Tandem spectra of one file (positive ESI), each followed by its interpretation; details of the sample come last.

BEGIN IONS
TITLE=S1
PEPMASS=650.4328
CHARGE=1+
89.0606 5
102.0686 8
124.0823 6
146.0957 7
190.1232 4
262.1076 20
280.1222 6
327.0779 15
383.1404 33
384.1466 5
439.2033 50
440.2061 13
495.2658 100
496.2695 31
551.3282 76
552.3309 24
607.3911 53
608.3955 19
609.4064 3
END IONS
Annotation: Small ions: 146.0957 C10H12N+, 89.0606 C4H9O2+. Candidate ion formulas, none certain: C33H66NO7P2+, score 0.12. Retention 6.9 min.

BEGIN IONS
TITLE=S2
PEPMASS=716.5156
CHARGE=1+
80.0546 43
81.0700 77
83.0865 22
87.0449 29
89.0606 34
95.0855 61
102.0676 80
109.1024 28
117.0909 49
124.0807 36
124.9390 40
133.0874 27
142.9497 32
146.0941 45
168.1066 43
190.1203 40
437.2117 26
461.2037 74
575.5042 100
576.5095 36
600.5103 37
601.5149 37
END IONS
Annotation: Small ions: 95.0855 C7H11+, 87.0449 C4H7O2+, 81.0700 C6H9+. Retention 6.5 min.

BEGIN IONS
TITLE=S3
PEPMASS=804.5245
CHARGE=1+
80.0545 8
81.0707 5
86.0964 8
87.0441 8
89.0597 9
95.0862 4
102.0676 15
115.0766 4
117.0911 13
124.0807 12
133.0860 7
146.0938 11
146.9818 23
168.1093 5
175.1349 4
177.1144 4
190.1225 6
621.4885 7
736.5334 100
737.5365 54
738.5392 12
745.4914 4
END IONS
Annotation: Small ions: 133.0860 C6H13O3+, 117.0911 C6H13O2+, 89.0597 C4H9O2+, 87.0441 C4H7O2+, 86.0964 C5H12N+, 81.0707 C6H9+. Retention 6.3 min.

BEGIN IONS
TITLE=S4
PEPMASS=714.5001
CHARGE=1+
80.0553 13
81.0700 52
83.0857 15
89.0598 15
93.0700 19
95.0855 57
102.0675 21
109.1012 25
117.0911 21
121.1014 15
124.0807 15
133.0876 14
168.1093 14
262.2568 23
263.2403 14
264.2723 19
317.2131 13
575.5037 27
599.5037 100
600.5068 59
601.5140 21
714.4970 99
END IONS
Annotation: Small ions: 121.1014 C9H13+, 117.0911 C6H13O2+, 109.1012 C8H13+, 95.0855 C7H11+, 93.0700 C7H9+, 89.0598 C4H9O2+, 83.0857 C6H11+, 81.0700 C6H9+. Often a marker: 89.0598 (polyethylene glycol unit); isomers are possible. Retention 6.7 min.

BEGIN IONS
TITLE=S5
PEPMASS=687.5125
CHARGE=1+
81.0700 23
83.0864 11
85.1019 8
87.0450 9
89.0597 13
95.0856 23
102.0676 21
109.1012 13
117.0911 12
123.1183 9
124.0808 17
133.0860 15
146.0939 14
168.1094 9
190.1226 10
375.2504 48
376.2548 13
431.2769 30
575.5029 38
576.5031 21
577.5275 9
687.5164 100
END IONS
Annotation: Small ions: 133.0860 C6H13O3+, 117.0911 C6H13O2+, 109.1012 C8H13+, 95.0856 C7H11+, 89.0597 C4H9O2+, 85.1019 C6H13+, 83.0864 C6H11+, 81.0700 C6H9+. Often a marker: 133.0860 (polyethylene glycol unit), 89.0597 (polyethylene glycol unit); isomers are possible. Retention 6.7 min.

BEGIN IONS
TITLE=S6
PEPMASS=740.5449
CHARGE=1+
80.0553 21
81.0700 57 C6H9+
89.0598 22
93.0708 18 C7H9+
95.0857 51 C7H11+
102.0677 40
109.1011 27 C8H13+
117.0911 37 C6H13O2+
124.0807 41
133.0875 20
146.0955 20
168.1072 23
190.1201 30
260.2372 100 C18H30N+
261.2416 23
262.2527 42 C18H32N+
306.2789 71 C20H36NO+
307.2871 20
337.2743 27 C21H37O3+
461.2042 48
599.5039 70
600.5057 25
END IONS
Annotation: Best ion formula, uncertain: C38H79NO10P+. Another ion of the same compound would help confirm this. Retention 6.4 min.

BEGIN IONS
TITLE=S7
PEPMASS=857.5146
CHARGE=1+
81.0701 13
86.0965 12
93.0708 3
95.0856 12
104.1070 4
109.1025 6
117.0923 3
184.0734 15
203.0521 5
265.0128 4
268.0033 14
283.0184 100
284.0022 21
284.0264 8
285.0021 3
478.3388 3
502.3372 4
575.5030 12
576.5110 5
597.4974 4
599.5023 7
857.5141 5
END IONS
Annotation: Small ions: 95.0856 C7H11+, 86.0965 C5H12N+, 81.0701 C6H9+. Retention 5.6 min.

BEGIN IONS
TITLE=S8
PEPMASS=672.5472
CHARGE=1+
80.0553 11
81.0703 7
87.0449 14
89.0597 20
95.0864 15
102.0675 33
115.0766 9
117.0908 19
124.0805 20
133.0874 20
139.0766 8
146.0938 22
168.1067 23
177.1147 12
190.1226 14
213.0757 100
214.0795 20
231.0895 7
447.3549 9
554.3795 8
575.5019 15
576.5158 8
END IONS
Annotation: Small ions: 95.0864 C7H11+, 89.0597 C4H9O2+, 87.0449 C4H7O2+, 81.0703 C6H9+. Often a marker: 89.0597 (polyethylene glycol unit); isomers are possible. Retention 6.6 min.

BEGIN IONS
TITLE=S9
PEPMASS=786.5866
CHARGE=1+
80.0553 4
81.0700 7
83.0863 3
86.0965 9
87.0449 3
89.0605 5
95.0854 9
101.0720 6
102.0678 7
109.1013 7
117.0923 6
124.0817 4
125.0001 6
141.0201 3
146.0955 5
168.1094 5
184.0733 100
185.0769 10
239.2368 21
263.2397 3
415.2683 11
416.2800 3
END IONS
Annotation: Small ions: 109.1013 C8H13+, 95.0854 C7H11+, 86.0965 C5H12N+, 81.0700 C6H9+. Retention 6.7 min.

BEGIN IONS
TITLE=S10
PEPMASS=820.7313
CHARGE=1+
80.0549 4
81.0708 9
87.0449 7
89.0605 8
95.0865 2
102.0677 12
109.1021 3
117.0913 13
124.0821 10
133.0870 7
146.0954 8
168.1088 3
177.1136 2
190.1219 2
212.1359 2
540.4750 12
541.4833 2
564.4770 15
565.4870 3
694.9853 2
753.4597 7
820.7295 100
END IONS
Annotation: Small ions: 117.0913 C6H13O2+, 89.0605 C4H9O2+, 87.0449 C4H7O2+. Often a marker: 89.0605 (polyethylene glycol unit); isomers are possible. Retention 6.9 min.

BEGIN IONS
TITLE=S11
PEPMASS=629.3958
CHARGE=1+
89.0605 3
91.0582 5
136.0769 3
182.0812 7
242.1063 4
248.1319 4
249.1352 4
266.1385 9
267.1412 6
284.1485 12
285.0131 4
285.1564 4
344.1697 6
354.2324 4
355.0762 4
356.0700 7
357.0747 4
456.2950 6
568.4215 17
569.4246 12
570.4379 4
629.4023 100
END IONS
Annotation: Small ions: 89.0605 C4H9O2+. Often a marker: 89.0605 (polyethylene glycol unit); isomers are possible. Retention 5.9 min.

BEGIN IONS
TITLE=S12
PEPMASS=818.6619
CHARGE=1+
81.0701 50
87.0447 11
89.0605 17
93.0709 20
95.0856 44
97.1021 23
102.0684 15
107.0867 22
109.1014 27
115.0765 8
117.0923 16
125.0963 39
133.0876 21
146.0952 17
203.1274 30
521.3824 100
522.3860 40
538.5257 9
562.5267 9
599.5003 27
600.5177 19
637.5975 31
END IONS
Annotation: Best ion formula, uncertain: C46H90NO10+. What was isolated is the M+2 isotope of that ion. Retention 6.4 min.

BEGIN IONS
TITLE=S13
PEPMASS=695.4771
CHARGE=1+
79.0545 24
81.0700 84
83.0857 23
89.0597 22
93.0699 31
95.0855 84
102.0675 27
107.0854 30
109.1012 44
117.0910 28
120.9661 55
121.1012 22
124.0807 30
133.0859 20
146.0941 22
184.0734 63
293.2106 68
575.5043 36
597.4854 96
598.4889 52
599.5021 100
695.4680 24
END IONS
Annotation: Small ions: 121.1012 C9H13+, 109.1012 C8H13+, 107.0854 C8H11+, 95.0855 C7H11+, 93.0699 C7H9+, 89.0597 C4H9O2+, 83.0857 C6H11+, 81.0700 C6H9+, 79.0545 C6H7+. Often a marker: 89.0597 (polyethylene glycol unit); isomers are possible. Retention 5.6 min.

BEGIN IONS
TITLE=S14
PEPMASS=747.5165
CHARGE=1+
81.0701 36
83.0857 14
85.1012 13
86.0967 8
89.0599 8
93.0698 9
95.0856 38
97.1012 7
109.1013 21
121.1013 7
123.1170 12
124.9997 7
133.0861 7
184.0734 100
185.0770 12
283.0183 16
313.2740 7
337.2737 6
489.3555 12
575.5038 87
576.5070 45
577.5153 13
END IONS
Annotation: Small ions: 133.0861 C6H13O3+, 123.1170 C9H15+, 121.1013 C9H13+, 109.1013 C8H13+, 97.1012 C7H13+, 95.0856 C7H11+, 93.0698 C7H9+, 89.0599 C4H9O2+, 86.0967 C5H12N+, 85.1012 C6H13+, 83.0857 C6H11+, 81.0701 C6H9+. Candidate ion formulas, none certain: C42H71N2O9+, score 0.17. Retention 5.4 min.

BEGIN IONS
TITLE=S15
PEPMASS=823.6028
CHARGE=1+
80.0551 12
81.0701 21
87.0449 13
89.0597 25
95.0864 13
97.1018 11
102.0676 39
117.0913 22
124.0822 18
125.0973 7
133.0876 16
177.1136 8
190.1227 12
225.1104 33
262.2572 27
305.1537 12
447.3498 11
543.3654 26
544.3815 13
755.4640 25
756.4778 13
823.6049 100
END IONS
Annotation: Small ions: 117.0913 C6H13O2+, 97.1018 C7H13+, 95.0864 C7H11+, 89.0597 C4H9O2+, 87.0449 C4H7O2+, 81.0701 C6H9+. Often a marker: 89.0597 (polyethylene glycol unit); isomers are possible. Retention 6.3 min.

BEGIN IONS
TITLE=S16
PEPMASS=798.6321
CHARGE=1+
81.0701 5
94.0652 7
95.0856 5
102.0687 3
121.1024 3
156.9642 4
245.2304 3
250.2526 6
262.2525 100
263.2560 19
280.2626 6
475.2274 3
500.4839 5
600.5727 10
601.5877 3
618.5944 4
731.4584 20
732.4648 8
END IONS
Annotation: Small ions: 95.0856 C7H11+, 94.0652 C6H8N+, 81.0701 C6H9+. Retention 6.7 min.

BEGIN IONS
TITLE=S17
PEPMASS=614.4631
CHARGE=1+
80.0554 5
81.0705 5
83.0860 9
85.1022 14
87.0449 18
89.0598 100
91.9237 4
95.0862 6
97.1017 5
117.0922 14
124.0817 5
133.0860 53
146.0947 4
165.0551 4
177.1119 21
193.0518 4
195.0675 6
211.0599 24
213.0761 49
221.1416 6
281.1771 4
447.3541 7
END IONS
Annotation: Small ions: 133.0860 C6H13O3+, 95.0862 C7H11+, 89.0598 C4H9O2+, 87.0449 C4H7O2+, 83.0860 C6H11+, 81.0705 C6H9+. Often a marker: 133.0860 (polyethylene glycol unit), 89.0598 (polyethylene glycol unit); isomers are possible. Retention 6.1 min.

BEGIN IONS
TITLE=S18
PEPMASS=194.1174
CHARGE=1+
95.0492 3 C6H7O+ loss of C5H9NO
107.0491 4 C7H7O+ loss of C4H9NO
111.9683 2
113.9638 20
131.9743 10
135.0441 54 C8H7O2+ loss of C3H9N
136.0476 6
150.0551 12 C8H8NO2+ loss of C3H8
167.0701 3
178.0500 16
194.1176 100 C11H16NO2+ (precursor)
END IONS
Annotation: C11H16NO2+; most likely C11H15NO2 as [M+H]+. No structure assigned. Retention 5.3 min.

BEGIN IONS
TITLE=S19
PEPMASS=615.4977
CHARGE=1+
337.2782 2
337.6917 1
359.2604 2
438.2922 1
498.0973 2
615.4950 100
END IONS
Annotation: Best ion formula, uncertain: C39H67O5+. Retention 6.8 min.

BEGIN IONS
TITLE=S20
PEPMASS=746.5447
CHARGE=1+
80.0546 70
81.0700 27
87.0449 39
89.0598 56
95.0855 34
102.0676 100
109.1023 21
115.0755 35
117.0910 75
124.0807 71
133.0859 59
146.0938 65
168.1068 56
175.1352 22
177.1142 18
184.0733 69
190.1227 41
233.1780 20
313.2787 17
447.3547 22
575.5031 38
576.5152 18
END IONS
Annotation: Small ions: 115.0755 C6H11O2+, 95.0855 C7H11+, 89.0598 C4H9O2+, 87.0449 C4H7O2+, 81.0700 C6H9+. Often a marker: 89.0598 (polyethylene glycol unit); isomers are possible. Retention 6.1 min.

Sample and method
Organism: Zea mays with Bacillus subtilis
MS platform: Q-Exactive
Preparation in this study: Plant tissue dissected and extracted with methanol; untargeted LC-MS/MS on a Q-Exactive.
Extract: methanol
Material: corn plant tissue
Treatment: Bacillus subtilis inoculation
Data set: Corn-Bacillus Interaction V
